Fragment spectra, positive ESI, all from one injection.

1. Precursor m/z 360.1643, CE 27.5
mz=69.034, ab=3.20
mz=85.029, ab=10.50, ann=C4H5O2+
mz=97.029, ab=3.40
mz=103.054, ab=3.90
mz=107.086, ab=3.00
mz=123.044, ab=100.00, ann=C7H7O2+
mz=131.049, ab=7.40, ann=C9H7O+
mz=145.064, ab=3.40
mz=163.075, ab=21.11, ann=C10H11O2+ loss of C6H15NO6
mz=181.085, ab=8.50, ann=C10H13O3+ loss of C6H13NO5
Which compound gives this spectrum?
Tentatively CC(=O)CCc1ccc(OC2OC(CO)C(O)C(O)C2O)c(O)c1 or a related isomer (C16H22O8, [M+NH4]+). (p = 0.51).
Ranked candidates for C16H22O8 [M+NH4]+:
  Myzodendrone, CC(=O)CCc1ccc(O)c(OC2OC(CO)C(O)C(O)C2O)c1 (0.16)
  CC(=O)CCc1ccc(OC2OC(CO)C(O)C(O)C2O)c(O)c1 (0.08)
  other (0.76)

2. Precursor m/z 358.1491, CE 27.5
mz=85.029, ab=9.20, ann=C4H5O2+
mz=91.055, ab=6.20, ann=C7H7+
mz=105.070, ab=7.80, ann=C8H9+
mz=115.054, ab=11.90, ann=C9H7+
mz=117.070, ab=74.90, ann=C9H9+
mz=131.049, ab=62.50, ann=C9H7O+
mz=133.065, ab=52.69, ann=C9H9O+
mz=149.060, ab=100.00, ann=C9H9O2+
mz=161.059, ab=37.21, ann=C10H9O2+ loss of C6H15NO6
mz=179.070, ab=61.38, ann=C10H11O3+ loss of C6H13NO5
Annotation?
C16H24NO8+; most likely C16H20O8 as [M+NH4]+. No structure assigned. (p = 0.77).

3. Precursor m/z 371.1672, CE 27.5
mz=81.070, ab=2.80, ann=C6H9+
mz=85.029, ab=2.40, ann=C4H5O2+
mz=91.055, ab=5.20, ann=C7H7+
mz=107.086, ab=2.70, ann=C8H11+
mz=119.049, ab=5.60, ann=C8H7O+
mz=133.101, ab=6.80, ann=C10H13+
mz=147.044, ab=10.90, ann=C9H7O2+
mz=148.047, ab=2.60
mz=191.144, ab=3.30, ann=C13H19O+ loss of C3H9NaO7
mz=371.167, ab=100.00, ann=C16H28NaO8+ precursor
What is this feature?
Best ion formula, uncertain: C16H28NaO8+. (p = 0.56).

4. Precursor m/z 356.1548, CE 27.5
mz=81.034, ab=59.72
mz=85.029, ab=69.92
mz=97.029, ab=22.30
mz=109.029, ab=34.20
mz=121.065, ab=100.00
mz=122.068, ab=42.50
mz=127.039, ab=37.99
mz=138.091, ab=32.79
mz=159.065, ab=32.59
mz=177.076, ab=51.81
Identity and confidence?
Ranked ion formulas (unconfirmed): C13H26NO10+ (score 0.80, explains 91%). If right, neutral C13H22O10, [M+NH4]+. If C13H26NO10+: fragments: 177.076 C7H13O5+, 159.065 C7H11O4+, 127.039 C6H7O3+, 121.065 C8H9O+, 109.029 C6H5O2+, 97.029 C5H5O2+, 85.029 C4H5O2+, 81.034 C5H5O+.

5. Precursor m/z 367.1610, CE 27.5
mz=69.034, ab=15.20, ann=C4H5O+
mz=81.070, ab=11.70, ann=C6H9+
mz=95.086, ab=17.60, ann=C7H11+
mz=145.076, ab=14.60, ann=C9H9N2+
mz=147.092, ab=10.60, ann=C9H11N2+
mz=159.091, ab=16.89, ann=C10H11N2+
mz=190.097, ab=36.89, ann=C10H12N3O+ loss of C6H11NO5
mz=191.081, ab=100.00, ann=C10H11N2O2+ loss of C6H12N2O4
mz=306.144, ab=17.10, ann=C15H20N3O4+ loss of CH3NO2
mz=367.161, ab=36.01, ann=C16H23N4O6+ precursor
What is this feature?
C16H23N4O6+; most likely C16H22N4O6 as [M+H]+. No structure assigned. (p = 0.72).

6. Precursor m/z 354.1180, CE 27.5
mz=69.071, ab=23.60, ann=C5H9+
mz=71.050, ab=25.49, ann=C4H7O+
mz=85.029, ab=30.69, ann=C4H5O2+
mz=95.086, ab=18.10, ann=C7H11+
mz=139.112, ab=30.59, ann=C9H15O+
mz=146.060, ab=19.70, ann=C9H8NO+
mz=157.122, ab=30.91
mz=174.055, ab=100.00, ann=C10H8NO2+ loss of C6H12O6
mz=192.065, ab=58.89, ann=C10H10NO3+ loss of C6H10O5
mz=354.117, ab=34.91, ann=C16H20NO8+ precursor
Identity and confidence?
C16H20NO8+; most likely C16H19NO8 as [M+H]+. No structure assigned. (p = 0.79).
Ranked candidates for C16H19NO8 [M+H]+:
  2-oxindole-3-acetyl-glucose, O=C(CC1C(=O)Nc2ccccc21)OC1OC(CO)C(O)C(O)C1O (0.09)
  O=C1CCC(=O)N1c1ccc(OC2OC(CO)C(O)C(O)C2O)cc1 (0.04)
  COC(=O)c1c[nH]c2cc(OC3OC(CO)C(O)C(O)C3O)ccc12 (0.04)
  COC(=O)c1cn(OC2OC(CO)C(O)C(O)C2O)c2ccccc12 (0.04)
  other (0.79)

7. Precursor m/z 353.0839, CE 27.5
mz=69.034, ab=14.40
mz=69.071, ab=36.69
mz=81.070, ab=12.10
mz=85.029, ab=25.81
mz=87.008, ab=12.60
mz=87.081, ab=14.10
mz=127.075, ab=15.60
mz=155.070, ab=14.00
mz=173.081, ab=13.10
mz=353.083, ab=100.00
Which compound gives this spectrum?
Ranked ion formulas (unconfirmed): C20H17O4S+ (score 0.60, explains 100%); C14H18NaO9+ (score 0.24, explains 100%). If right, neutral C20H16O4S, [M+H]+. If C20H17O4S+: peaks explained: 155.070 C8H11O3+, 87.008 C3H3O3+, 85.029 C4H5O2+, 81.070 C6H9+, 69.071 C5H9+, 69.034 C4H5O+.

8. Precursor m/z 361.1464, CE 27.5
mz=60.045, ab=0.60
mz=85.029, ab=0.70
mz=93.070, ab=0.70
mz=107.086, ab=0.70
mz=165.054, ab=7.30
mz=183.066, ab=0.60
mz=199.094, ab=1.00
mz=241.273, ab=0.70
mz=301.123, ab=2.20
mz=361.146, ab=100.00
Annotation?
Losses from the precursor: C6H10O5 to 199.094. By mass alone: 107.086 C8H11+, 93.070 C7H9+, 85.029 C4H5O2+, 60.045 C2H6NO+.

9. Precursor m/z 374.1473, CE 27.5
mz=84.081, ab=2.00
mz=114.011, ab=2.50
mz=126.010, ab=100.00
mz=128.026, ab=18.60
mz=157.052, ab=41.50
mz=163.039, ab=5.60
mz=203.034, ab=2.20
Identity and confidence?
Ranked ion formulas (unconfirmed): C13H28NO9S+ (score 0.08, explains 95%).

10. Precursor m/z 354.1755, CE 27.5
mz=69.071, ab=57.08, ann=C5H9+
mz=85.029, ab=45.00, ann=C4H5O2+
mz=93.070, ab=44.80, ann=C7H9+
mz=97.065, ab=56.79, ann=C6H9O+
mz=111.081, ab=58.40, ann=C7H11O+
mz=113.060, ab=38.31, ann=C6H9O2+
mz=139.075, ab=100.00, ann=C8H11O2+
mz=139.112, ab=30.81, ann=C9H15O+
mz=157.086, ab=64.89, ann=C8H13O3+ loss of C6H15NO6
mz=175.096, ab=57.62, ann=C8H15O4+ loss of C6H13NO5
Which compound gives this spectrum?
C14H28NO9+; most likely C14H24O9 as [M+NH4]+. No structure assigned. (p = 0.80).

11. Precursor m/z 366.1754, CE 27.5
mz=69.034, ab=45.29, ann=C4H5O+
mz=81.034, ab=26.39, ann=C5H5O+
mz=85.029, ab=100.00, ann=C4H5O2+
mz=87.008, ab=53.61, ann=C3H3O3+
mz=97.029, ab=29.20, ann=C5H5O2+
mz=105.018, ab=54.79, ann=C3H5O4+
mz=109.029, ab=28.10, ann=C6H5O2+
mz=127.039, ab=55.52, ann=C6H7O3+
mz=145.049, ab=19.40, ann=C6H9O4+
mz=231.050, ab=16.00
Identity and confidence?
Tentatively CCC=CCCOC1OC(COC(=O)CC(=O)O)C(O)C(O)C1O or a related isomer (C15H24O9, [M+NH4]+). (p = 0.51).
Ranked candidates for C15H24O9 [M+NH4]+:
  CCC=CCCOC1OC(COC(=O)CC(=O)O)C(O)C(O)C1O (0.43)
  other (0.57)

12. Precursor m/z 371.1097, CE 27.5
mz=93.070, ab=1.70, ann=C7H9+
mz=105.070, ab=1.30, ann=C8H9+
mz=128.150, ab=1.00
mz=167.070, ab=1.20, ann=C9H11O3+
mz=174.918, ab=1.10
mz=297.075, ab=1.30
mz=339.083, ab=1.80, ann=C17H16NaO6+ loss of CH4O
mz=371.109, ab=100.00, ann=C18H20NaO7+ precursor
Best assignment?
Best ion formula, uncertain: C18H20NaO7+. (p = 0.80).

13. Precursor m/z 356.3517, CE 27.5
mz=55.055, ab=14.90, ann=C4H7+
mz=57.071, ab=2.30, ann=C4H9+
mz=69.071, ab=11.00, ann=C5H9+
mz=70.066, ab=16.70, ann=C4H8N+
mz=83.086, ab=4.60, ann=C6H11+
mz=88.076, ab=20.80, ann=C4H10NO+
mz=102.092, ab=5.10, ann=C5H12NO+
mz=106.086, ab=9.90, ann=C4H12NO2+
mz=338.341, ab=8.70, ann=C22H44NO+ loss of H2O
mz=356.351, ab=100.00, ann=C22H46NO2+ precursor
What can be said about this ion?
Likely n-oleyldiethanolamine, CCCCCCCCC=CCCCCCCCCN(CCO)CCO or a close isomer (C22H45NO2, [M+H]+). (p = 0.72).
Ranked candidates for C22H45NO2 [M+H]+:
  n-oleyldiethanolamine, CCCCCCCCC=CCCCCCCCCN(CCO)CCO (0.72)
  other (0.28)

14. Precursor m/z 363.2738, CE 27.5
mz=55.055, ab=57.62, ann=C4H7+
mz=67.055, ab=60.89, ann=C5H7+
mz=69.071, ab=89.99, ann=C5H9+
mz=81.070, ab=100.00, ann=C6H9+
mz=83.086, ab=45.70, ann=C6H11+
mz=93.070, ab=57.32, ann=C7H9+
mz=95.086, ab=91.41, ann=C7H11+
mz=107.049, ab=40.50, ann=C7H7O+
mz=109.101, ab=48.19, ann=C8H13+
mz=327.252, ab=89.40, ann=C19H35O4+ loss of 2 H2O
Identity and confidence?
Likely the lipid MG 16:0;O2 (C19H38O6, [M+H]+). (p = 0.79).

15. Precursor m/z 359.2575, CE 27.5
mz=67.055, ab=53.08, ann=C5H7+
mz=79.055, ab=51.51, ann=C6H7+
mz=81.070, ab=84.28, ann=C6H9+
mz=91.055, ab=61.72, ann=C7H7+
mz=93.070, ab=71.29, ann=C7H9+
mz=95.086, ab=76.12, ann=C7H11+
mz=105.070, ab=100.00, ann=C8H9+
mz=107.086, ab=71.00, ann=C8H11+
mz=109.101, ab=64.70, ann=C8H13+
mz=119.086, ab=79.20, ann=C9H11+
Which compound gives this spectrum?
C23H35O3+; most likely C23H34O3 as [M+H]+. No structure assigned. (p = 0.88).

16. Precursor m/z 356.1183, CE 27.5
mz=57.034, ab=9.00, ann=C3H5O+
mz=69.034, ab=14.79, ann=C4H5O+
mz=72.081, ab=18.51
mz=85.029, ab=46.80, ann=C4H5O2+
mz=95.013, ab=100.00, ann=C5H3O2+
mz=97.029, ab=11.90, ann=C5H5O2+
mz=113.023, ab=12.90, ann=C5H5O3+
mz=129.018, ab=17.90, ann=C5H5O4+
mz=141.018, ab=54.39, ann=C6H5O4+
mz=177.039, ab=59.18, ann=C6H9O6+ loss of C6H13NO5
Identity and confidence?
Tentatively ascorbyl glucoside, O=C1OC(C(O)CO)C(O)=C1OC1OC(CO)C(O)C(O)C1O or a related isomer (C12H18O11, [M+NH4]+). (p = 0.66).
Ranked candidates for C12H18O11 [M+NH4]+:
  ascorbyl glucoside, O=C1OC(C(O)CO)C(O)=C1OC1OC(CO)C(O)C(O)C1O (0.66)
  O=C1OC(C(O)CO)C(OC2OC(CO)C(O)C(O)C2O)C1=O (0.13)
  other (0.21)

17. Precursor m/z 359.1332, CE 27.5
mz=55.019, ab=2.20
mz=69.034, ab=2.30
mz=73.029, ab=18.30, ann=C3H5O2+
mz=85.029, ab=4.80, ann=C4H5O2+
mz=125.060, ab=18.70, ann=C7H9O2+
mz=141.055, ab=3.50
mz=151.039, ab=100.00, ann=C8H7O3+
mz=151.075, ab=2.60
mz=179.070, ab=22.71, ann=C10H11O3+ loss of C6H12O6
mz=197.081, ab=44.60, ann=C10H13O4+ loss of C6H10O5
Identity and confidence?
Tentatively COc1cc(C(=O)CCOC2OC(CO)C(O)C(O)C2O)ccc1O or a related isomer (C16H22O9, [M+H]+). (p = 0.52).
Ranked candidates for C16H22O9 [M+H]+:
  COc1cc(C(=O)CCOC2OC(CO)C(O)C(O)C2O)ccc1O (0.19)
  other (0.81)

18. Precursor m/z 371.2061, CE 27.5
mz=85.029, ab=10.20, ann=C4H5O2+
mz=91.055, ab=10.40, ann=C7H7+
mz=95.049, ab=100.00, ann=C6H7O+
mz=99.044, ab=13.20, ann=C5H7O2+
mz=119.049, ab=25.20, ann=C8H7O+
mz=121.101, ab=5.90, ann=C9H13+
mz=147.044, ab=52.39, ann=C9H7O2+
mz=153.091, ab=16.10, ann=C9H13O2+
mz=209.044, ab=7.20
mz=209.153, ab=16.89, ann=C13H21O2+ loss of C6H10O5
Identity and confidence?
C19H31O7+; most likely C19H30O7 as [M+H]+. No structure assigned. (p = 0.81).

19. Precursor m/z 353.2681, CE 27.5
mz=67.055, ab=100.00, ann=C5H7+
mz=79.055, ab=60.01, ann=C6H7+
mz=81.070, ab=98.88, ann=C6H9+
mz=91.055, ab=29.91, ann=C7H7+
mz=93.070, ab=64.40, ann=C7H9+
mz=95.086, ab=70.80, ann=C7H11+
mz=105.070, ab=25.20, ann=C8H9+
mz=107.086, ab=41.50, ann=C8H11+
mz=121.101, ab=26.81, ann=C9H13+
mz=261.221, ab=36.11, ann=C18H29O+ loss of C3H8O3
Annotation?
A weak lead: MG 18:3, C21H36O4, [M+H]+. (p = 0.57).

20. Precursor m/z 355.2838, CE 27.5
mz=55.055, ab=26.81, ann=C4H7+
mz=67.055, ab=99.02, ann=C5H7+
mz=69.071, ab=31.69, ann=C5H9+
mz=79.055, ab=29.30, ann=C6H7+
mz=81.070, ab=100.00, ann=C6H9+
mz=91.055, ab=24.50, ann=C7H7+
mz=93.070, ab=34.69, ann=C7H9+
mz=95.086, ab=82.42, ann=C7H11+
mz=109.101, ab=28.20, ann=C8H13+
mz=119.086, ab=22.20, ann=C9H11+
What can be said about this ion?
C21H39O4+; most likely C21H38O4 as [M+H]+. No structure assigned. (p = 0.95).

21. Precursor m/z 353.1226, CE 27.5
mz=69.034, ab=42.90, ann=C4H5O+
mz=69.070, ab=86.52, ann=C5H9+
mz=81.070, ab=94.29, ann=C6H9+
mz=85.065, ab=41.60, ann=C5H9O+
mz=95.086, ab=78.32, ann=C7H11+
mz=175.075, ab=43.80, ann=C11H11O2+ loss of C6H10O6
mz=191.143, ab=68.70, ann=C13H19O+ loss of C4H2O7
mz=201.091, ab=94.48, ann=C13H13O2+ loss of C4H8O6
mz=225.090, ab=100.00, ann=C15H13O2+ loss of C2H8O6
mz=253.085, ab=54.10
What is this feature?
Best ion formula, uncertain: C17H21O8+. (p = 0.81).

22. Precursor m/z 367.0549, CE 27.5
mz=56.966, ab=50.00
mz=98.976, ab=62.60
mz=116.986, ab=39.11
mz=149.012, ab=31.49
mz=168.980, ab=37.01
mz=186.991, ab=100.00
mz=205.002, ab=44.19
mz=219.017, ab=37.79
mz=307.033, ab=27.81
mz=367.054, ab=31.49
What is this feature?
Likely calcium adduct ion: CaC11H19O11+. (p = 0.73).

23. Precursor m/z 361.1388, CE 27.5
mz=212.070, ab=31.49, ann=C13H10NO2+ loss of C5H11NO4
mz=213.078, ab=42.80, ann=C13H11NO2+•
mz=227.094, ab=44.31, ann=C14H13NO2+•
mz=228.101, ab=84.52, ann=C14H14NO2+ loss of C4H7NO4
mz=255.112, ab=84.91, ann=C15H15N2O2+ loss of C3H6O4
mz=256.096, ab=88.28, ann=C15H14NO3+ loss of C3H7NO3
mz=265.096, ab=50.68, ann=C16H13N2O2+ loss of C2H8O4
mz=301.117, ab=63.82
mz=311.101, ab=33.79, ann=C17H15N2O4+ loss of CH6O2
mz=329.112, ab=100.00, ann=C17H17N2O5+ loss of CH4O
Which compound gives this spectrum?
C18H21N2O6+; most likely C18H20N2O6 as [M+H]+. No structure assigned. (p = 0.84).

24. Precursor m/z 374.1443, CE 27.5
mz=69.034, ab=4.70, ann=C4H5O+
mz=85.029, ab=21.30, ann=C4H5O2+
mz=89.039, ab=5.90, ann=C7H5+
mz=97.029, ab=6.30, ann=C5H5O2+
mz=117.034, ab=21.40, ann=C8H5O+
mz=145.028, ab=65.48, ann=C9H5O2+
mz=149.060, ab=12.10, ann=C9H9O2+
mz=163.039, ab=4.40, ann=C9H7O3+
mz=177.054, ab=100.00, ann=C10H9O3+ loss of C6H15NO6
mz=195.065, ab=32.79, ann=C10H11O4+ loss of C6H13NO5
Which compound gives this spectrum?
Tentatively COc1cc(C=CC(=O)O)ccc1OC1OC(CO)C(O)C(O)C1O or a related isomer (C16H20O9, [M+NH4]+). (p = 0.61).
Ranked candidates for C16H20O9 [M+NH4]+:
  COc1cc(C=CC(=O)O)ccc1OC1OC(CO)C(O)C(O)C1O (0.61)
  Feruloyl Hexoside, COc1cc(C=CC(=O)OC2OC(CO)C(O)C(O)C2O)ccc1O (0.12)
  other (0.27)

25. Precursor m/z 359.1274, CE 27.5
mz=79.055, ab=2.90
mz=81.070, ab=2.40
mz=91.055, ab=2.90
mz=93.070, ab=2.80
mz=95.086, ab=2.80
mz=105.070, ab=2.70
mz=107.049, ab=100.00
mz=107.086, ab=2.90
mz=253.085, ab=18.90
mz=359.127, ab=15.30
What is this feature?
Ranked ion formulas (unconfirmed): C23H19O4+ (score 0.86, explains 97%). If C23H19O4+: fragments: 253.085 C16H13O3+, 107.049 C7H7O+.

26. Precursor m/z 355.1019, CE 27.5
mz=130.065, ab=3.30
mz=193.049, ab=100.00, ann=C10H9O4+ loss of C6H10O5
Annotation?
C16H19O9+; most likely C16H18O9 as [M+H]+. No structure assigned. (p = 0.71).
Ranked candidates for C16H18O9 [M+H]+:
  Scopolin, COc1cc2ccc(=O)oc2cc1OC1OC(CO)C(O)C(O)C1O (0.30)
  Undulatoside A, Cc1cc(=O)c2c(O)cc(OC3OC(CO)C(O)C(O)C3O)cc2o1 (0.03)
  other (0.67)

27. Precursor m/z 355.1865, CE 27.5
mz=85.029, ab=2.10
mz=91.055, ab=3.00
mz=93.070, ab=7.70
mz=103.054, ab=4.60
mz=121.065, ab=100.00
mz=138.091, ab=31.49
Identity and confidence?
Ranked ion formulas (unconfirmed): C17H27N2O6+ (score 0.81, explains 97%). If C17H27N2O6+: fragments: 138.091 C8H12NO+, 121.065 C8H9O+, 103.054 C8H7+, 93.070 C7H9+.

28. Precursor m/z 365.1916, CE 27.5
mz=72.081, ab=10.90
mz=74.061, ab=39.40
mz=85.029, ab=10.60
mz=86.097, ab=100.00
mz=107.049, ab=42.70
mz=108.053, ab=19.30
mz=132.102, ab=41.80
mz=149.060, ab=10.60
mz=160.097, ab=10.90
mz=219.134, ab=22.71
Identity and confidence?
Losses from the precursor: C6H10O4 to 219.134. Ranked ion formulas (unconfirmed): C15H29N2O8+ (score 0.59, explains 100%). If C15H29N2O8+: fragment formulas: 219.134 C9H19N2O4+, 160.097 C7H14NO3+, 149.060 C9H9O2+, 132.102 C6H14NO2+, 107.049 C7H7O+, 86.097 C5H12N+, 85.029 C4H5O2+, 74.061 C3H8NO+, 72.081 C4H10N+.

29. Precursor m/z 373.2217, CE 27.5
mz=67.055, ab=16.89, ann=C5H7+
mz=95.086, ab=32.59, ann=C7H11+
mz=107.086, ab=22.40, ann=C8H11+
mz=109.101, ab=100.00, ann=C8H13+
mz=119.086, ab=21.00, ann=C9H11+
mz=133.101, ab=17.90, ann=C10H13+
mz=135.117, ab=65.48, ann=C10H15+
mz=175.148, ab=27.91, ann=C13H19+ loss of C6H14O7
mz=193.159, ab=27.20, ann=C13H21O+ loss of C6H12O6
mz=211.169, ab=54.59, ann=C13H23O2+ loss of C6H10O5
Annotation?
C19H33O7+; most likely C19H32O7 as [M+H]+. No structure assigned. Likely class: Fatty Acyls. (p = 0.96).
Ranked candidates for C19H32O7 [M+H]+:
  CC1=CC(=O)CC(C)(C)C1CCC(C)OC1OC(CO)C(O)C(O)C1O (0.12)
  other (0.88)

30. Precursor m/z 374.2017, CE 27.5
mz=69.034, ab=4.80, ann=C4H5O+
mz=85.029, ab=17.30, ann=C4H5O2+
mz=89.060, ab=97.90, ann=C4H9O2+
mz=95.013, ab=14.90, ann=C5H3O2+
mz=97.029, ab=5.70, ann=C5H5O2+
mz=107.070, ab=7.20, ann=C4H11O3+
mz=133.086, ab=28.30, ann=C6H13O3+
mz=147.044, ab=7.50, ann=C9H7O2+
mz=151.097, ab=4.80, ann=C6H15O4+
mz=195.122, ab=100.00, ann=C8H19O5+ loss of C6H13NO5
Identity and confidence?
Tentatively OCCOCCOCCOCCOC1OC(CO)C(O)C(O)C1O or a related isomer (C14H28O10, [M+NH4]+). (p = 0.67).
Ranked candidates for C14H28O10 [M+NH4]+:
  OCCOCCOCCOCCOC1OC(CO)C(O)C(O)C1O (0.67)
  other (0.33)

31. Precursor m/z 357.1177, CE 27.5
mz=89.039, ab=14.00, ann=C7H5+
mz=117.034, ab=30.20, ann=C8H5O+
mz=134.036, ab=4.00
mz=135.044, ab=3.90
mz=145.028, ab=69.38, ann=C9H5O2+
mz=149.060, ab=15.20, ann=C9H9O2+
mz=163.038, ab=6.00, ann=C9H7O3+ loss of C7H14O6
mz=177.054, ab=100.00, ann=C10H9O3+ loss of C6H12O6
mz=195.065, ab=21.40, ann=C10H11O4+ loss of C6H10O5
Annotation?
Likely Feruloyl Hexoside, COc1cc(C=CC(=O)OC2OC(CO)C(O)C(O)C2O)ccc1O or a close isomer (C16H20O9, [M+H]+). (p = 0.78).
Ranked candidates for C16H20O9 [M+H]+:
  Feruloyl Hexoside, COc1cc(C=CC(=O)OC2OC(CO)C(O)C(O)C2O)ccc1O (0.12)
  COc1cc(C=CC(=O)O)ccc1OC1OC(CO)C(O)C(O)C1O (0.04)
  other (0.84)

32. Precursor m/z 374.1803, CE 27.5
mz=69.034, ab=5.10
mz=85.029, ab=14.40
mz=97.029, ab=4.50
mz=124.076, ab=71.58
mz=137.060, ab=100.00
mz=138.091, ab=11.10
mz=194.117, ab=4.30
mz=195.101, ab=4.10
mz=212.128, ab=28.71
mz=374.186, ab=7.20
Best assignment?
Losses from the precursor: C6H10O5 to 212.128. Ranked ion formulas (unconfirmed): C17H28NO8+ (score 0.86, explains 96%). If right, neutral C17H24O8, [M+NH4]+. If C17H28NO8+: main product ions: 212.128 C11H18NO3+, 194.117 C11H16NO2+, 137.060 C8H9O2+, 97.029 C5H5O2+, 85.029 C4H5O2+, 69.034 C4H5O+.

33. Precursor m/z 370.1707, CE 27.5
mz=71.050, ab=84.72, ann=C4H7O+
mz=83.050, ab=19.49, ann=C5H7O+
mz=85.029, ab=80.32, ann=C4H5O2+
mz=97.065, ab=18.51, ann=C6H9O+
mz=109.065, ab=19.90, ann=C7H9O+
mz=113.060, ab=25.71, ann=C6H9O2+
mz=127.075, ab=26.81, ann=C7H11O2+
mz=155.070, ab=63.92, ann=C8H11O3+
mz=173.081, ab=100.00, ann=C8H13O4+ loss of C6H15NO6
mz=191.091, ab=35.89, ann=C8H15O5+ loss of C6H13NO5
What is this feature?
Best ion formula, uncertain: C14H28NO10+. (p = 0.83).

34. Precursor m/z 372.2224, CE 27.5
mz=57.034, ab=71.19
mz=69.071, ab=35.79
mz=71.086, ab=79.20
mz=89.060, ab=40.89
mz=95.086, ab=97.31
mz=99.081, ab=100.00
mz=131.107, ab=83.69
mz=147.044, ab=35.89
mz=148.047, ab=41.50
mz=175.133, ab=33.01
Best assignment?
Ranked ion formulas (unconfirmed): C15H34NO9+ (score 0.69, explains 85%). If right, neutral C15H30O9, [M+NH4]+. If C15H34NO9+: fragment formulas: 175.133 C9H19O3+, 147.044 C9H7O2+, 131.107 C7H15O2+, 99.081 C6H11O+, 95.086 C7H11+, 89.060 C4H9O2+, 71.086 C5H11+, 69.071 C5H9+, 57.034 C3H5O+.

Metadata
Species named by the depositors: Cercis glabra
Mass spectrometer: Q Exactive
Title: Reference metabolome of Cercis glabra, several tissues, redundant spectra removed
